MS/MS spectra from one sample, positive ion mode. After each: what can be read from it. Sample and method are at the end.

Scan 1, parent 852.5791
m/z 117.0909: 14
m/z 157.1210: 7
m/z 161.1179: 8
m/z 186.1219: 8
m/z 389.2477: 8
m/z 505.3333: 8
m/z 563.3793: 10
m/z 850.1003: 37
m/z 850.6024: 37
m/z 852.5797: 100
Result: No confident match or formula. Retention 9.4 min.

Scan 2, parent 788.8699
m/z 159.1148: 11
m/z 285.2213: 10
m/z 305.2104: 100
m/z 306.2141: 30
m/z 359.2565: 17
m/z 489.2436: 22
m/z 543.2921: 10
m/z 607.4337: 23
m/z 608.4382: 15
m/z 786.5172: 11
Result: Unknown. Retention 9.5 min.

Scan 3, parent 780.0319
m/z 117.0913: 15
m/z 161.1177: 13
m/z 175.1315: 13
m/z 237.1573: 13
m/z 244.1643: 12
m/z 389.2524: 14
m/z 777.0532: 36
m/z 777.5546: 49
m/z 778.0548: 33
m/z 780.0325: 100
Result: Fragments with one fitting formula: 117.0913 C6H13O2+. Retention 9.5 min.

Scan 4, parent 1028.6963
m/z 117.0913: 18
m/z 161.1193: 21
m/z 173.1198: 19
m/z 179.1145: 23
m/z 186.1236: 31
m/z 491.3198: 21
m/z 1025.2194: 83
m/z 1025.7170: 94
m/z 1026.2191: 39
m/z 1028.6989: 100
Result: Fragments with one fitting formula: 117.0913 C6H13O2+. Retention 9.5 min.

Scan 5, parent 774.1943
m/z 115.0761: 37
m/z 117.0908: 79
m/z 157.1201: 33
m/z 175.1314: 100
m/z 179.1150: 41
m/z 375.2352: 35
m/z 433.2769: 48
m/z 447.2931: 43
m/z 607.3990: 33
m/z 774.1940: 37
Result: Fragments with one fitting formula: 115.0761 C6H11O2+. Retention 9.6 min.

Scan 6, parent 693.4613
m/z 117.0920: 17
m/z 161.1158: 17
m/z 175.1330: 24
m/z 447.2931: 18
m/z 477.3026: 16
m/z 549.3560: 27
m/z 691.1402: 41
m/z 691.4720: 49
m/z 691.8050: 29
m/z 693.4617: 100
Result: Fragments with one fitting formula: 117.0920 C6H13O2+. Retention 9.6 min.

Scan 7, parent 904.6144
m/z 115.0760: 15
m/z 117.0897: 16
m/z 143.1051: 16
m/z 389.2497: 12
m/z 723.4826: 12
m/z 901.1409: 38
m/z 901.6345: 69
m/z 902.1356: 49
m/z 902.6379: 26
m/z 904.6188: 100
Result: Fragments with one fitting formula: 115.0760 C6H11O2+. Retention 9.6 min.

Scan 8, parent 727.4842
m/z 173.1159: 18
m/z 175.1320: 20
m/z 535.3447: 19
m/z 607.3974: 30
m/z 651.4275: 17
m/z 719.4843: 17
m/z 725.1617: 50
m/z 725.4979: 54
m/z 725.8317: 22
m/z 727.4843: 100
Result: Unknown. Retention 9.6 min.

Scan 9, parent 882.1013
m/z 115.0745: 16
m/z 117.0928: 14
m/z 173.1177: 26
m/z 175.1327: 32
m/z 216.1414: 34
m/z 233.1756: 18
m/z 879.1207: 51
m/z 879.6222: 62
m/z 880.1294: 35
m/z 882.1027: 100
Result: No annotation. Retention 9.6 min.

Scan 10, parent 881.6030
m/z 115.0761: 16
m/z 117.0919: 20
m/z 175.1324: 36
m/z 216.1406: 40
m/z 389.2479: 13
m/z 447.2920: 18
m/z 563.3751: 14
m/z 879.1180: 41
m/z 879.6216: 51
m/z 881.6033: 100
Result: Tentative composition C48H86N2O10P+. This ion alone may not settle the call. Retention 9.7 min.

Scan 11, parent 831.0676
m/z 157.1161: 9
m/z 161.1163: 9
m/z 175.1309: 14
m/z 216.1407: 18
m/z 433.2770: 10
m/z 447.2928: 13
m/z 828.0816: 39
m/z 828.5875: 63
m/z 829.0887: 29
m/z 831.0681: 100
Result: No annotation. Retention 9.7 min.

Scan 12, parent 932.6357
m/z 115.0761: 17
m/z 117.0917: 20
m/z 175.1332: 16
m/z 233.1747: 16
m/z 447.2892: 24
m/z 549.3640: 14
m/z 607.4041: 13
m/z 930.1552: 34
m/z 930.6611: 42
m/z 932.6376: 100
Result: Fragments with one fitting formula: 117.0917 C6H13O2+, 115.0761 C6H11O2+. Retention 9.7 min.

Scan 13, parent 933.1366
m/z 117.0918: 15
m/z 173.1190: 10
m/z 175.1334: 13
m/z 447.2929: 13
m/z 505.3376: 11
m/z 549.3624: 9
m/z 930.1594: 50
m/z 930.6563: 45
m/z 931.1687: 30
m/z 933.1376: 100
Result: Fragments with one fitting formula: 117.0918 C6H13O2+. Retention 9.7 min.

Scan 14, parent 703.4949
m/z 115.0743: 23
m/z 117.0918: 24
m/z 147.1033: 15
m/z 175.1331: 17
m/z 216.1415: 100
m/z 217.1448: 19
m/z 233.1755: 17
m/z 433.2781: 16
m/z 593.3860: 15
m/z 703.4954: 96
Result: Fragments with one fitting formula: 117.0918 C6H13O2+. Retention 9.7 min.

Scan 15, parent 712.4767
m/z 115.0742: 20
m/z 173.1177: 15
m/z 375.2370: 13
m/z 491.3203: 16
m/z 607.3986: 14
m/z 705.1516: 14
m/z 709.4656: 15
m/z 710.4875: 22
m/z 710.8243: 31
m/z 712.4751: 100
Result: Not annotated. Retention 9.8 min.

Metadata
Sample origin: Cyanobacteria
Instrument: maXis
Data set: Cyanobacteria Plate 32 33 34
Keywords: cyanobacterial extracts
